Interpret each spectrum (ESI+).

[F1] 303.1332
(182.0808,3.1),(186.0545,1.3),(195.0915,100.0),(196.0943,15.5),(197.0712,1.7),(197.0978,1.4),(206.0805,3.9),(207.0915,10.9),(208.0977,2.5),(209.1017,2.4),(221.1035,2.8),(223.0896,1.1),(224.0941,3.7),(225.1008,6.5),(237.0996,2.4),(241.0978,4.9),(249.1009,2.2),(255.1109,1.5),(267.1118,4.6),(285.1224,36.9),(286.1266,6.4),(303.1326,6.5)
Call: Tentatively Aspergillspin B, OCC(O)C(O)CC(O)c1nccc2c1[nH]c1ccccc12 (C16H18N2O4, [M+H]+). Class: Harmala alkaloids. RT 2.4 min.
Structure candidates for C16H18N2O4 [M+H]+, most likely first: 0.63 Aspergillspin B, OCC(O)C(O)CC(O)c1nccc2c1[nH]c1ccccc12; 0.37 none of these
Peak assignments: m/z 303.1326 C16H19N2O4+ precursor; m/z 285.1224 C16H17N2O3+; m/z 267.1118 C16H15N2O2+; m/z 225.1008 C14H13N2O+; m/z 207.0915 C14H11N2+; m/z 195.0915 C13H11N2+

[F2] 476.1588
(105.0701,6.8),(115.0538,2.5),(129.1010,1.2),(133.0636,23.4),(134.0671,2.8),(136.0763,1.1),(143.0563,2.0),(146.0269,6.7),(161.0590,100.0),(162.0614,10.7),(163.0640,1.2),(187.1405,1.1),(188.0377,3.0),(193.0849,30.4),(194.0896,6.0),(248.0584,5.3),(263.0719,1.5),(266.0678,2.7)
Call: Ion formula probably C20H30NO10S+. RT 3.2 min.
Peak assignments: m/z 193.0849 C11H13O3+; m/z 161.0590 C10H9O2+; m/z 133.0636 C9H9O+; m/z 105.0701 C8H9+

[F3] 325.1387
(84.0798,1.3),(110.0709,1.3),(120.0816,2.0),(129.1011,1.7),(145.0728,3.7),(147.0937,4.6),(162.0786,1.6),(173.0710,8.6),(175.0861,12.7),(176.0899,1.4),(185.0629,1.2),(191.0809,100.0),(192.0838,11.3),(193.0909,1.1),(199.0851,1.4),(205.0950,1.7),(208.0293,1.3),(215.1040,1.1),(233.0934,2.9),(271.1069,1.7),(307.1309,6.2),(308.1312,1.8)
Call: [M+H]+ of C15H20N2O6, probably Quinoxalinedione + 2Methyl +, Cc1cc2[nH]c(=O)c(=O)n(CC(O)C(O)C(O)CO)c2cc1C. Class: Diazanaphthalenes. RT 3.2 min.
Structure candidates for C15H20N2O6 [M+H]+, most likely first: 0.78 Quinoxalinedione + 2Methyl +, Cc1cc2[nH]c(=O)c(=O)n(CC(O)C(O)C(O)CO)c2cc1C; 0.05 Cc1cc2[nH]c(=O)c(=O)[nH]c2c(CC(O)C(O)C(O)CO)c1C; 0.17 none of these
Peak assignments: m/z 191.0809 C10H11N2O2+ (*n1c(=O)c(=O)[nH]c2cc(C)c(C)cc21); m/z 175.0861 C10H11N2O+; m/z 173.0710 C10H9N2O+

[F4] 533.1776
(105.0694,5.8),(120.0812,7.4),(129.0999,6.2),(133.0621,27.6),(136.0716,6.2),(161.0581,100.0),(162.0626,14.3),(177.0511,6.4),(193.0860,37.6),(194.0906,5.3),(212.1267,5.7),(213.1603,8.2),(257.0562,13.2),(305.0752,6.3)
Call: By mass alone: 120.0812 C8H10N+, 105.0694 C8H9+. RT 3.4 min.

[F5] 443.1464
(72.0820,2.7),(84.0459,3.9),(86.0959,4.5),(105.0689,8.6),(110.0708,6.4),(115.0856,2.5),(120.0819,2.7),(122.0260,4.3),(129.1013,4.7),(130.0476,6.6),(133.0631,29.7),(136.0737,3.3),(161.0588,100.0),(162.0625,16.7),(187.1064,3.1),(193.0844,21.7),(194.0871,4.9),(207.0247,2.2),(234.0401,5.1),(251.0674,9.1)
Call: Likely formula C19H26N2O8S ([M+H]+, ion C19H27N2O8S+). Class: Carboxylic acids and derivatives. RT 3.7 min.
Structure candidates for C19H26N2O8S [M+H]+, most likely first: 0.27 N-gamma-glutamyl-S-sinapyl-cysteine, COc1cc(C=CCSCC(NC(=O)CCC(N)C(=O)O)C(=O)O)cc(OC)c1O; 0.73 none of these
Peak assignments: m/z 234.0401 C11H8NO5+; m/z 193.0844 C11H13O3+; m/z 161.0588 C10H9O2+; m/z 133.0631 C9H9O+; m/z 129.1013 C6H13N2O+; m/z 122.0260 C3H8NO2S+; m/z 105.0689 C8H9+; m/z 86.0959 C5H12N+

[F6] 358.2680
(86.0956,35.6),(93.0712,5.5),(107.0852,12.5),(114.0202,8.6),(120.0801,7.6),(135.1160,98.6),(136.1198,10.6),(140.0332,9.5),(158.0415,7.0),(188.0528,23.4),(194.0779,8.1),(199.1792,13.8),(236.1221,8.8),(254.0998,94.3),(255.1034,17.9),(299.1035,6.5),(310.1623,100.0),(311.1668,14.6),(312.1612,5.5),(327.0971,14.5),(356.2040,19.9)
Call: Composition C18H36N3O4+; not identified further. This scan alone may not settle the call. Much of the strong signal is not assigned to this ion. RT 3.9 min.

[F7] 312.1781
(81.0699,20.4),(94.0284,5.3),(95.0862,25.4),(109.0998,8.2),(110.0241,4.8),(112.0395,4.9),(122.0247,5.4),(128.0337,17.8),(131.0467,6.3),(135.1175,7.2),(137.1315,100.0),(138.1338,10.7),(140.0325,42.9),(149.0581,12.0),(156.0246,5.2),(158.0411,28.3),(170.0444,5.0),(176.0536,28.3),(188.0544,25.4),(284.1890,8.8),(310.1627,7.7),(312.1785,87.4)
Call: Likely formula C16H25NO5 ([M+H]+, ion C16H26NO5+). RT 3.9 min.
Peak assignments: m/z 312.1785 C16H26NO5+ precursor; m/z 188.0544 C7H10NO5+; m/z 176.0536 C6H10NO5+; m/z 170.0444 C7H8NO4+; m/z 149.0581 C9H9O2+; m/z 140.0325 C6H6NO3+; m/z 137.1315 C10H17+; m/z 128.0337 C5H6NO3+; m/z 112.0395 C5H6NO2+; m/z 110.0241 C5H4NO2+; m/z 109.0998 C8H13+; m/z 95.0862 C7H11+; m/z 94.0284 C5H4NO+; m/z 81.0699 C6H9+

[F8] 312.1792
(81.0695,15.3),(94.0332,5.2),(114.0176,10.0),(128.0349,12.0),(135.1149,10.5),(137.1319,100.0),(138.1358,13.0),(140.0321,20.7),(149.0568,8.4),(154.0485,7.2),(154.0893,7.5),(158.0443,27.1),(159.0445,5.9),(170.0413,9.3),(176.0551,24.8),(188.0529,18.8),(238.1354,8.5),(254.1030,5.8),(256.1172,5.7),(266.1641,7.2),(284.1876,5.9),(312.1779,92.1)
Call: Likely formula C16H25NO5 ([M+H]+, ion C16H26NO5+). This scan alone may not settle the call. RT 3.9 min.
Peak assignments: m/z 312.1779 C16H26NO5+ precursor; m/z 256.1172 C12H18NO5+; m/z 176.0551 C6H10NO5+; m/z 158.0443 C6H8NO4+; m/z 154.0485 C7H8NO3+; m/z 137.1319 C10H17+; m/z 114.0176 C4H4NO3+; m/z 81.0695 C6H9+

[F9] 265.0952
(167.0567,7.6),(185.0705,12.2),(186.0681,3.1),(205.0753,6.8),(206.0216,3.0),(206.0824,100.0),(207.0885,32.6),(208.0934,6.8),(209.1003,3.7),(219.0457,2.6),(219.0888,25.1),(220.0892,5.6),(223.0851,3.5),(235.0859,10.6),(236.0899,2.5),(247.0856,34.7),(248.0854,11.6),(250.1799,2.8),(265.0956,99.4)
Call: [M+H]+ of C16H12N2O2, probably Perlolyrine, OCc1ccc(-c2nccc3c2[nH]c2ccccc23)o1. RT 4.0 min.
Structure candidates for C16H12N2O2 [M+H]+, most likely first: 0.74 Perlolyrine, OCc1ccc(-c2nccc3c2[nH]c2ccccc23)o1; 0.26 none of these
Peak assignments: m/z 265.0956 C16H13N2O2+ precursor; m/z 247.0856 C16H11N2O+; m/z 235.0859 C15H11N2O+; m/z 206.0824 C14H10N2+•; m/z 205.0753 C14H9N2+; m/z 185.0705 C11H9N2O+

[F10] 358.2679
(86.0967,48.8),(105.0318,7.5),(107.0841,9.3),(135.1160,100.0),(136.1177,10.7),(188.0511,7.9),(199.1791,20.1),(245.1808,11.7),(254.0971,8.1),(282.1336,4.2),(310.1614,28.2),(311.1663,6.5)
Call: Likely formula C18H35N3O4 ([M+H]+, ion C18H36N3O4+). This scan alone may not settle the call. RT 4.0 min.
Structure candidates for C18H35N3O4 [M+H]+, most likely first: 0.12 Leu-leu-leu, CC(C)CC(N)C(=O)NC(CC(C)C)C(=O)NC(CC(C)C)C(=O)O; 0.03 Ile-Ile-Ile, CCC(C)C(N)C(=O)NC(C(=O)NC(C(=O)O)C(C)CC)C(C)CC; 0.85 none of these
Peak assignments: m/z 199.1791 C11H23N2O+; m/z 135.1160 C10H15+; m/z 107.0841 C8H11+; m/z 86.0967 C5H12N+

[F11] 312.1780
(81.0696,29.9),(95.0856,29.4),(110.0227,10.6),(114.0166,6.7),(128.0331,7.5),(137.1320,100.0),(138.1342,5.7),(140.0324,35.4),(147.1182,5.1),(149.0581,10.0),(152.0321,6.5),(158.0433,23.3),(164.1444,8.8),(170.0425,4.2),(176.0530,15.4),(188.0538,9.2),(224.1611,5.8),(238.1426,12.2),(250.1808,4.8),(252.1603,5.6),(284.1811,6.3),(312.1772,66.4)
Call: Likely formula C16H25NO5 ([M+H]+, ion C16H26NO5+). RT 4.1 min.
Peak assignments: m/z 312.1772 C16H26NO5+ precursor; m/z 238.1426 C13H20NO3+; m/z 188.0538 C7H10NO5+; m/z 158.0433 C6H8NO4+; m/z 149.0581 C9H9O2+; m/z 140.0324 C6H6NO3+; m/z 137.1320 C10H17+; m/z 128.0331 C5H6NO3+; m/z 110.0227 C5H4NO2+; m/z 95.0856 C7H11+; m/z 81.0696 C6H9+

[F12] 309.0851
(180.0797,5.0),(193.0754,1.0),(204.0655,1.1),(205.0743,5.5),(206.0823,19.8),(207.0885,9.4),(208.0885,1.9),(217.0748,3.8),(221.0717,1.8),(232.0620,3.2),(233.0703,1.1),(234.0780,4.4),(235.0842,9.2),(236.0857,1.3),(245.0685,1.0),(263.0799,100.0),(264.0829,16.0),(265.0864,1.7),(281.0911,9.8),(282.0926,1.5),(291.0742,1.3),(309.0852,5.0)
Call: [M+H]+ of C17H12N2O4, probably Flazin, O=C(O)c1cc2c([nH]c3ccccc32)c(-c2ccc(CO)o2)n1. Class: Harmala alkaloids. RT 4.6 min.
Structure candidates for C17H12N2O4 [M+H]+, most likely first: 0.81 Flazin, O=C(O)c1cc2c([nH]c3ccccc32)c(-c2ccc(CO)o2)n1; 0.19 none of these
Peak assignments: m/z 309.0852 C17H13N2O4+ precursor; m/z 281.0911 C16H13N2O3+; m/z 263.0799 C16H11N2O2+; m/z 235.0842 C15H11N2O+; m/z 206.0823 C14H10N2+•; m/z 205.0743 C14H9N2+; m/z 180.0797 C13H10N+

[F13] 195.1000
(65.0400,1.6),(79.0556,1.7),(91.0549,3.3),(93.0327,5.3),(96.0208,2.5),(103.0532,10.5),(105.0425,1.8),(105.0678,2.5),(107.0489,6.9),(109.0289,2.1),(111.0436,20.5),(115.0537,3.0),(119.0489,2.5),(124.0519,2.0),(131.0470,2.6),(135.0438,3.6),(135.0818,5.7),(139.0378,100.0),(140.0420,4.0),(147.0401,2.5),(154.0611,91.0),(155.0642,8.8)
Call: Composition C11H15O3+; not identified further. Class: Phenols. RT 5.1 min.
Peak assignments: m/z 154.0611 C8H10O3+•; m/z 139.0378 C7H7O3+; m/z 111.0436 C6H7O2+; m/z 107.0489 C7H7O+; m/z 103.0532 C8H7+; m/z 93.0327 C6H5O+

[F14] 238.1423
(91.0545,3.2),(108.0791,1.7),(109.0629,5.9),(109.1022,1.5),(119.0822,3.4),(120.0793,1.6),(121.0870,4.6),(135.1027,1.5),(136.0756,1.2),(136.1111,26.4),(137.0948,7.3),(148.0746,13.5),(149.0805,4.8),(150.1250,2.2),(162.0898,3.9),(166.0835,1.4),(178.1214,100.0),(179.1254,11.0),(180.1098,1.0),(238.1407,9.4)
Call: Likely formula C13H19NO3 ([M+H]+, ion C13H20NO3+). RT 5.4 min.
Peak assignments: m/z 238.1407 C13H20NO3+ precursor; m/z 178.1214 C11H16NO+; m/z 148.0746 C9H10NO+; m/z 137.0948 C9H13O+; m/z 136.1111 C9H14N+

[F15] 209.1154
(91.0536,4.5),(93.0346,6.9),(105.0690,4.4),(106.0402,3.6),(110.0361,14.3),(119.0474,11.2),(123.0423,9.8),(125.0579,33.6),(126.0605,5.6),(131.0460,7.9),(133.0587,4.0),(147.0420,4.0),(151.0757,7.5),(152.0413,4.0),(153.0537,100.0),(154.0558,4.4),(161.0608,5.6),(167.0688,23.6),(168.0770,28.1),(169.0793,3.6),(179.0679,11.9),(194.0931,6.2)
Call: Composition C12H17O3+; not identified further. Class: Phenol ethers. RT 5.9 min.
Peak assignments: m/z 168.0770 C9H12O3+•; m/z 167.0688 C9H11O3+; m/z 153.0537 C8H9O3+; m/z 151.0757 C9H11O2+; m/z 123.0423 C7H7O2+; m/z 119.0474 C8H7O+; m/z 110.0361 C6H6O2+•; m/z 105.0690 C8H9+; m/z 91.0536 C7H7+

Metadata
Source given for the study: food metagenome
Acquired on: maXis
Study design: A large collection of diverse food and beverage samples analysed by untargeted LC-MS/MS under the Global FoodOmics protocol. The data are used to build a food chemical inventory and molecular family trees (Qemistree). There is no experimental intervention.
Method: dilution 1x
Material: baby food mashed banana
Title: GFOP - subsets - Qemistree
Tags: food, global foodomics
